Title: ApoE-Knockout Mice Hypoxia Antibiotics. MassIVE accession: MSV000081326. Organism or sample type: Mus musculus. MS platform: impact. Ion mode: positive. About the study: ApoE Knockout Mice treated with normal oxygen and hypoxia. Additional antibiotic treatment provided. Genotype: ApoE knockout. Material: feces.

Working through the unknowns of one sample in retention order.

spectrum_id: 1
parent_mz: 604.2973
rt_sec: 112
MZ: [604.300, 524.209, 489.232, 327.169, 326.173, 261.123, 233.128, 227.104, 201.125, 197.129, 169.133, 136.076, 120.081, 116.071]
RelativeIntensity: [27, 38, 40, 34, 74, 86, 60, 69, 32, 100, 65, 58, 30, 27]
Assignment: [M+H]+ of C29H41N5O9; a weak lead is beta-casochemotide-1, CC(C)C(NC(=O)C1CCCN1C(=O)C(N)Cc1ccc(O)cc1)C(=O)NC(CCC(=O)O)C(=O)N1CCCC1C(=O)O or something close to it.
Ranked candidates for C29H41N5O9 [M+H]+: beta-casochemotide-1, CC(C)C(NC(=O)C1CCCN1C(=O)C(N)Cc1ccc(O)cc1)C(=O)NC(CCC(=O)O)C(=O)N1CCCC1C(=O)O: 0.68; something else: 0.32
Peak assignments: 604.300 precursor; 489.232 C24H33N4O7+; 261.123 C14H17N2O3+; 233.128 C13H17N2O2+; 227.104 C10H15N2O4+; 201.125 C12H15N3+•; 197.129 C10H17N2O2+; 169.133 C9H17N2O+; 136.076 C8H10NO+; 120.081 C8H10N+; 116.071 C5H10NO2+

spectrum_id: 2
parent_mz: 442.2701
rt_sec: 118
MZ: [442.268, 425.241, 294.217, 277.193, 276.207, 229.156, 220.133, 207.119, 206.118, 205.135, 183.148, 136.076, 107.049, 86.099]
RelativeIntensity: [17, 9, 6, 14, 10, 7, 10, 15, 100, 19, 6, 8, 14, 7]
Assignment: Likely formula C25H35N3O4 ([M+H]+, ion C25H36N3O4+). Class: Phenols.
Ranked candidates for C25H35N3O4 [M+H]+: NCCCCN(CCCNC(=O)CCc1ccc(O)cc1)C(=O)CCc1ccc(O)cc1 (in silico): 0.11; O=C(CCc1ccc(O)cc1)NCCCCNCCCNC(=O)CCc1ccc(O)cc1 (in silico): 0.05; something else: 0.84
Peak assignments: 442.268 precursor; 425.241 C25H33N2O4+ (NH3 lost); 294.217 C16H28N3O2+; 277.193 C16H25N2O2+; 276.207 C16H26N3O+; 229.156 C11H21N2O3+; 220.133 C13H18NO2+; 206.118 C12H16NO2+; 205.135 C12H17N2O+; 136.076 C8H10NO+; 107.049 C7H7O+

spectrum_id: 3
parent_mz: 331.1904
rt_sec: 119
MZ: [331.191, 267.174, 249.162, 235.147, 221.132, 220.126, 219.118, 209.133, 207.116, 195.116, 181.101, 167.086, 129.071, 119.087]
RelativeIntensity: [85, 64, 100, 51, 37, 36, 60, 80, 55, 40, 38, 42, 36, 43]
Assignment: Composition C20H27O4+; not identified further.
Peak assignments: 331.191 precursor; 267.174 C19H23O+ (CH2O2 + H2O lost); 235.147 C18H19+ (C2H8O4 lost); 221.132 C17H17+; 220.126 C17H16+•; 219.118 C17H15+; 209.133 C16H17+; 195.116 C15H15+; 181.101 C14H13+; 167.086 C13H11+; 129.071 C10H9+; 119.087 C9H11+

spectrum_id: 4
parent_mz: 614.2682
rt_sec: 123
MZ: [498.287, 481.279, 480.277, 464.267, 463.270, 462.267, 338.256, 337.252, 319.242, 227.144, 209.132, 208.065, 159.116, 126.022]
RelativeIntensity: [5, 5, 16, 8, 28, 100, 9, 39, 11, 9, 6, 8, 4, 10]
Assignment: Ion formula probably C26H48NO11S2+. This ion alone may not settle the call.
Peak assignments: 337.252 C24H33O+; 319.242 C24H31+; 227.144 C16H19O+; 209.132 C16H17+; 208.065 C7H14NO4S+; 126.022 C2H8NO3S+

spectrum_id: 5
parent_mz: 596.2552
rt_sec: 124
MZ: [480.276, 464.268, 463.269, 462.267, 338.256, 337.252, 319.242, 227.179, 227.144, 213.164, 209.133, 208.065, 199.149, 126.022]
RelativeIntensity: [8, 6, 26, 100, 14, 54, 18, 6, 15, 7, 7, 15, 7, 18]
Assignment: [M+H]+ of C26H45NO10S2; a weak lead is 3-Sulfocholyltaurine, CC(CCC(=O)NCCS(=O)(=O)O)C1CCC2C3C(O)CC4CC(OS(=O)(=O)O)CCC4(C)C3CC(O)C12C or something close to it.
Ranked candidates for C26H45NO10S2 [M+H]+: 3-Sulfocholyltaurine, CC(CCC(=O)NCCS(=O)(=O)O)C1CCC2C3C(O)CC4CC(OS(=O)(=O)O)CCC4(C)C3CC(O)C12C: 0.40; CC(CCC(=O)NCCS(=O)(=O)O)C1CCC2C3C(OS(=O)(=O)O)CC4CC(O)CCC4(C)C3CC(O)C12C: 0.13; CC(CCC(=O)NCCS(=O)(=O)O)C1CCC2C3C(OS(=O)(=O)O)C(O)C4CC(O)CCC4(C)C3CCC12C: 0.06; something else: 0.41
Peak assignments: 337.252 C24H33O+; 319.242 C24H31+; 227.179 C17H23+; 227.144 C16H19O+; 213.164 C16H21+; 209.133 C16H17+; 208.065 C7H14NO4S+; 199.149 C15H19+; 126.022 C2H8NO3S+

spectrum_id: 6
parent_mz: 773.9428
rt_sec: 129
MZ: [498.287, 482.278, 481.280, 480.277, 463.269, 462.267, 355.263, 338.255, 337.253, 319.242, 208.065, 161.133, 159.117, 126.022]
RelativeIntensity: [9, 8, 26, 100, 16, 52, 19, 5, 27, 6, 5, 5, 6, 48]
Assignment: By mass alone: 161.133 C12H17+, 159.117 C12H15+.

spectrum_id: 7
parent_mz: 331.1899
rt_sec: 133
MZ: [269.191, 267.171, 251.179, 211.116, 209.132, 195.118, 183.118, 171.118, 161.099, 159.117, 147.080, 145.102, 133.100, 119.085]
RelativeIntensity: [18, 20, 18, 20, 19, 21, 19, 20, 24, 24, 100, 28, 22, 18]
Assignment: Likely formula C20H26O4 ([M+H]+, ion C20H27O4+).
Ranked candidates for C20H26O4 [M+H]+: Momilactone B, C=CC1(C)CCC2C(=CC3OC(=O)C4(C)C3C23CCC4(O)OC3)C1: 0.06; Hawaiinolide B, C=CC1=CCC2C(CC(=O)C3(O)C2(C)CCC2OC(=O)C23C)C1C: 0.06; something else: 0.88
Peak assignments: 269.191 C19H25O+ (CH2O3 lost); 251.179 C19H23+ (CH4O4 lost); 209.132 C16H17+; 195.118 C15H15+; 183.118 C14H15+; 171.118 C13H15+; 159.117 C12H15+; 147.080 C10H11O+; 145.102 C11H13+; 119.085 C9H11+

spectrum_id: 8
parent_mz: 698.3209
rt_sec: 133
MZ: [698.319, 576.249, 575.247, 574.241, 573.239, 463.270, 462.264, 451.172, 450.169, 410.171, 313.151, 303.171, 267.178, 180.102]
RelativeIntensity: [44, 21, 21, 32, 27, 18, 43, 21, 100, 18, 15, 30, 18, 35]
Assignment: Likely formula C35H47N5O8S ([M+H]+, ion C35H48N5O8S+). A better scan would help confirm this.
Peak assignments: 698.319 precursor; 303.171 C17H23N2O3+; 267.178 C16H27OS+; 180.102 C10H14NO2+

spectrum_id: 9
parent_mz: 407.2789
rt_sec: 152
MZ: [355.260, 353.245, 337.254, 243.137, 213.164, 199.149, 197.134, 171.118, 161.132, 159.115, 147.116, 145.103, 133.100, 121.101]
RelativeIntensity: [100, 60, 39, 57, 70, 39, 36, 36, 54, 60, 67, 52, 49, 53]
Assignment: Composition C24H39O5+; not identified further.
Peak assignments: 353.245 C24H33O2+ (3 H2O lost); 213.164 C16H21+; 199.149 C15H19+; 197.134 C15H17+; 171.118 C13H15+; 161.132 C12H17+; 147.116 C11H15+; 145.103 C11H13+; 121.101 C9H13+

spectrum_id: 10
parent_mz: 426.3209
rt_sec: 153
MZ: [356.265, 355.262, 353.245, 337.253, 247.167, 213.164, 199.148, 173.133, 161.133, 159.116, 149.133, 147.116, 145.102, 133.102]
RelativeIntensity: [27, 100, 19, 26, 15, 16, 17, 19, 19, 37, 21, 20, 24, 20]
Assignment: [M+NH4]+ of C24H40O5, probably Muricholic acid, CC(CCC(=O)O)C1CCC2C3C(O)C(O)C4CC(O)CCC4(C)C3CCC12C. Class: Steroids and steroid derivatives.
Ranked candidates for C24H40O5 [M+NH4]+: Muricholic acid, CC(CCC(=O)O)C1CCC2C3C(O)C(O)C4CC(O)CCC4(C)C3CCC12C: 0.71; CC(CCC(=O)O)C1CCC2C3C(O)CC4CC(O)CCC4(C)C3C(O)CC12C: 0.05; something else: 0.24
Peak assignments: 355.262 C24H35O2+ (H9NO3 lost); 337.253 C24H33O+ (H11NO4 lost); 213.164 C16H21+; 199.148 C15H19+; 173.133 C13H17+; 161.133 C12H17+; 159.116 C12H15+; 149.133 C11H17+; 147.116 C11H15+; 145.102 C11H13+; 133.102 C10H13+

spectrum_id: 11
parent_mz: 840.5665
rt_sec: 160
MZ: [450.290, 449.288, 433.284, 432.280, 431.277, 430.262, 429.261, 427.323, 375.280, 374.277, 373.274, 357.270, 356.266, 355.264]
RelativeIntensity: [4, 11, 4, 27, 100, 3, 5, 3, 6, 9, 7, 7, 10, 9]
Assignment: Ion formula probably C48H80NaO10+. What was isolated is the M+1 isotope of that ion.

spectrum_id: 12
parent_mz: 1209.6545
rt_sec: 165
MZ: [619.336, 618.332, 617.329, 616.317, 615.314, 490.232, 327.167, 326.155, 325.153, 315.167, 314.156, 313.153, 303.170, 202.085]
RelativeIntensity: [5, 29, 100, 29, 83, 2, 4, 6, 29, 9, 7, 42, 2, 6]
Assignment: Ion formula probably C66H88N8NaO12+. What was isolated is the M+2 isotope of that ion.

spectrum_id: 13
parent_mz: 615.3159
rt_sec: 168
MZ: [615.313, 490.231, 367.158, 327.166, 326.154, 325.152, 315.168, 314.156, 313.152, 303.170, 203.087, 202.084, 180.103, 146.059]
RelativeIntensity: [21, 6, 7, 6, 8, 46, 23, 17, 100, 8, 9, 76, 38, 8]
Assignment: [M+Na]+ of C33H44N4O6; best candidate, uncertain: Urobilinogen, CCC1=C(C)C(Cc2[nH]c(Cc3[nH]c(CC4NC(=O)C(C)=C4CC)c(C)c3CCC(=O)O)c(CCC(=O)O)c2C)NC1=O.
Ranked candidates for C33H44N4O6 [M+Na]+: Urobilinogen, CCC1=C(C)C(Cc2[nH]c(Cc3[nH]c(CC4NC(=O)C(C)=C4CC)c(C)c3CCC(=O)O)c(CCC(=O)O)c2C)NC1=O: 0.56; CCC1=C(C)C(Cc2[nH]c(Cc3[nH]c(CC4NC(=O)C(CC)=C4C)c(C)c3CCC(=O)O)c(CCC(=O)O)c2C)NC1=O: 0.16; something else: 0.28
Peak assignments: 615.313 precursor; 367.158 C14H24N4NaO6+; 202.084 C10H13NNaO2+; 180.103 C10H14NO2+

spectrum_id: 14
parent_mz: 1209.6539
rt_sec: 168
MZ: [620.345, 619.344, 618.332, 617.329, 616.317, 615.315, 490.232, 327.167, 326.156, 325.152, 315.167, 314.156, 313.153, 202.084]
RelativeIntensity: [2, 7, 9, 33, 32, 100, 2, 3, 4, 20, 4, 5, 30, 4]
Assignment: Ion formula probably C66H88N8NaO12+. What was isolated is the M+2 isotope of that ion.

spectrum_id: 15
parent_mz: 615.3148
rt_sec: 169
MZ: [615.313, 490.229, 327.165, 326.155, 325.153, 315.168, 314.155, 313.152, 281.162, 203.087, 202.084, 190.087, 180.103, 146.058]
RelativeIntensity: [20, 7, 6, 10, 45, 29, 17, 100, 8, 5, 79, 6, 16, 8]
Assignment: [M+Na]+ of C33H44N4O6; best candidate, uncertain: Urobilinogen, CCC1=C(C)C(Cc2[nH]c(Cc3[nH]c(CC4NC(=O)C(C)=C4CC)c(C)c3CCC(=O)O)c(CCC(=O)O)c2C)NC1=O.
Ranked candidates for C33H44N4O6 [M+Na]+: Urobilinogen, CCC1=C(C)C(Cc2[nH]c(Cc3[nH]c(CC4NC(=O)C(C)=C4CC)c(C)c3CCC(=O)O)c(CCC(=O)O)c2C)NC1=O: 0.57; CCC1=C(C)C(Cc2[nH]c(Cc3[nH]c(CC4NC(=O)C(CC)=C4C)c(C)c3CCC(=O)O)c(CCC(=O)O)c2C)NC1=O: 0.16; something else: 0.27
Peak assignments: 615.313 precursor; 490.229 C26H33N3NaO5+; 202.084 C10H13NNaO2+; 190.087 C11H12NO2+; 180.103 C10H14NO2+; 146.058 C7H9NNaO+
